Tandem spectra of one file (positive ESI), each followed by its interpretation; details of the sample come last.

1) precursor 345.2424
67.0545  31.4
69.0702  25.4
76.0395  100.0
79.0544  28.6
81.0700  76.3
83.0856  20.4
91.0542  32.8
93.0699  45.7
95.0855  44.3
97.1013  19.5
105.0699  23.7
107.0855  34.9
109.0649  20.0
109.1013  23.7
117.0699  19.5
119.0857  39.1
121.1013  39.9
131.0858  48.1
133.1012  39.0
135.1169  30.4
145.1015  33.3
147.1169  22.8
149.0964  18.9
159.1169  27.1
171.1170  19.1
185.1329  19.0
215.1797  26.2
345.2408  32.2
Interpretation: Ion formula probably C22H33O3+. Observed at 326 s.

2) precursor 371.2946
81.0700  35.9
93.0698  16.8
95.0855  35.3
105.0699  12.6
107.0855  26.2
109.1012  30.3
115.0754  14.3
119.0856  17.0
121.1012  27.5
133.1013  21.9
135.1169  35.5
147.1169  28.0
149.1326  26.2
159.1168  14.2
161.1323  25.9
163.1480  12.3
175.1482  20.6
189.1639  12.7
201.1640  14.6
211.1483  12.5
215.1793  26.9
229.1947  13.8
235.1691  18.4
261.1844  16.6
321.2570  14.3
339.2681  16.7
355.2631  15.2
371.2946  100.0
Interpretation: Precursor loses CH4O to 339.2681. Likely Methyl Deoxycholate, COC(=O)CCC(C)C1CCC2C3CCC4CC(O)CCC4(C)C3CC(O)C12C or a close isomer (C25H42O4, [M+H-2H2O]+). Class: Steroids and steroid derivatives. Observed at 326 s.
Ranked candidates: 48% Methyl Deoxycholate, COC(=O)CCC(C)C1CCC2C3CCC4CC(O)CCC4(C)C3CC(O)C12C as [M+H-2H2O]+ | 6% COC(=O)CCC(C)C1CCC2C3C(O)CC4CC(O)CCC4(C)C3CCC12C as [M+H-2H2O]+ | 5% COC(=O)CCC(C)C1CCC2C3CCC4C=CCCC4(C)C3CC(O)C12C as [M+H-H2O]+ | 5% COC(=O)CCC(C)C1CCC2C3CCC4CC(O)CCC4(C)C3C(O)CC12C as [M+H-2H2O]+ | 3% CC(CCC(=O)O)C1(C)CCC2C3C(O)CC4CC(O)CCC4(C)C3CCC21C as [M+H-2H2O]+ | 33% not listed

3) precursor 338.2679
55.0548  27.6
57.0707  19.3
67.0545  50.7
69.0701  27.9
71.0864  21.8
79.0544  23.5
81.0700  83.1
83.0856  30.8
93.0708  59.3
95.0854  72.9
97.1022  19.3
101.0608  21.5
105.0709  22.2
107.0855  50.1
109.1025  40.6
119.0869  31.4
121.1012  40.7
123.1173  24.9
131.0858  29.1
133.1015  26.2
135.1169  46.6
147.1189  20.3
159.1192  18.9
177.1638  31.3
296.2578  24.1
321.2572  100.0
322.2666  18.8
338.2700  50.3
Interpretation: Precursor loses C2H2O to 296.2578. Composition C20H36NO3+; not identified further. Observed at 325 s.

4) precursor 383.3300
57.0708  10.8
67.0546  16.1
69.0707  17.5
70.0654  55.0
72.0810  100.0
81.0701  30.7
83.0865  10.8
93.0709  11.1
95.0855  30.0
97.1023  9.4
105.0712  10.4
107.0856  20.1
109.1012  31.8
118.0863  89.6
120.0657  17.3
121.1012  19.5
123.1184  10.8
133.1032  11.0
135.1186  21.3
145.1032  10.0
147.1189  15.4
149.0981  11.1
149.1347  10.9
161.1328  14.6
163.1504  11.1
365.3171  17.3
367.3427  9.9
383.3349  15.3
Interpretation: Low-mass fragments fit 121.1012 C9H13+, 118.0863 C5H12NO2+, 109.1012 C8H13+, 107.0856 C8H11+, 95.0855 C7H11+, 81.0701 C6H9+, 72.0810 C4H10N+, 70.0654 C4H8N+. Commonly read as 70.0654 (proline immonium), though other structures fit. Observed at 325 s.

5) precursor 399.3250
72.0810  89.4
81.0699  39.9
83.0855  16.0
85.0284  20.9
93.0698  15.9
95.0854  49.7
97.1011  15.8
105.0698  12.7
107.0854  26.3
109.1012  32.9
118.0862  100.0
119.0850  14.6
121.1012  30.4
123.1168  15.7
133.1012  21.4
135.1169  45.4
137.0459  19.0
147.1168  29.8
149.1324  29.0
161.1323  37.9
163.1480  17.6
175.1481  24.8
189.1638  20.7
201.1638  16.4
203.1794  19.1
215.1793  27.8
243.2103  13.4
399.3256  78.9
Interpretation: Composition C27H43O2+; not identified further. Class: Steroids and steroid derivatives. Observed at 324 s.
Ranked candidates: 11% 3-hydroxy-5-cholestenoic acid, CC(CCCC(C)C1CCC2C3CC=C4CC(O)CCC4(C)C3CCC12C)C(=O)O as [M+H-H2O]+ | 8% 3beta,7beta-Dihydroxy-5beta-cholestan-26-oic acid, CC(CCCC(C)C1CCC2C3C(O)CC4CC(O)CCC4(C)C3CCC12C)C(=O)O as [M+H-2H2O]+ | 3% CC(CCC(O)C(C)C(=O)O)C1CCC2C3CCC4CC(O)CCC4(C)C3CCC12C as [M+H-2H2O]+ | 78% not listed

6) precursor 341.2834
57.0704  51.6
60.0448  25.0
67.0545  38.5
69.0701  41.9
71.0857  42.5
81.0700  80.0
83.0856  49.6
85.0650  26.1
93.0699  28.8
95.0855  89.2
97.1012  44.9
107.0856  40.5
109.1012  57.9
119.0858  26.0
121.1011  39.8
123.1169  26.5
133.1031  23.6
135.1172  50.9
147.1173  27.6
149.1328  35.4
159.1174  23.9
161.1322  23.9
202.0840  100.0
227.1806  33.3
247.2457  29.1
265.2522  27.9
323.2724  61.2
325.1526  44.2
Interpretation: Precursor loses H2O to 323.2724. Composition C24H37O+; not identified further. Observed at 328 s.

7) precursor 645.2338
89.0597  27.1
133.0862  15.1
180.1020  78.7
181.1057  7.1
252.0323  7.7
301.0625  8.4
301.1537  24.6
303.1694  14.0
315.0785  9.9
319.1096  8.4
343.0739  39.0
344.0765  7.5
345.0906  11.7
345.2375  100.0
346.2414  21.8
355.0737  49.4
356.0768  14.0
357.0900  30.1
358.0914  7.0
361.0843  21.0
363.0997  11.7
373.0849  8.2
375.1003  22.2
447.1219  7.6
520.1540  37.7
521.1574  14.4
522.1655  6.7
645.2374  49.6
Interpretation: Low-mass fragments fit 89.0597 C4H9O2+. Commonly read as 89.0597 (polyethylene glycol unit), though other structures fit. Observed at 327 s.

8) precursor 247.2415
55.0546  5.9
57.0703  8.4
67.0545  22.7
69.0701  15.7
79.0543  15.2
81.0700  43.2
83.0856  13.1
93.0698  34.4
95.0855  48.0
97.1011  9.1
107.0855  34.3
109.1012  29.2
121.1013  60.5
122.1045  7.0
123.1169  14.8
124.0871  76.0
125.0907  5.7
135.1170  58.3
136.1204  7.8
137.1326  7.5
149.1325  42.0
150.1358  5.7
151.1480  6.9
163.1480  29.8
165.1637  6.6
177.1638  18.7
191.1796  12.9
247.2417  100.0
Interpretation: Precursor loses C4H8 to 191.1796. Composition C18H31+; not identified further. Observed at 328 s.

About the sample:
Source: Mus musculus
Acquired on: Q-Exactive
Preparation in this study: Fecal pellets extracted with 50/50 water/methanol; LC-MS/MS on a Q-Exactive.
Material: feces
Setting: On counter
Medium: high-fat diet
Latitude and longitude as deposited: 32.84 N, 117.26 W
Extract: 50/50 water/methanol
Cage: 4
Time: collection 14
Treatment: room air control
Genotype: LDLR knockout
Dose: 8 weeks
Study: Mouse Fecal Metabolites
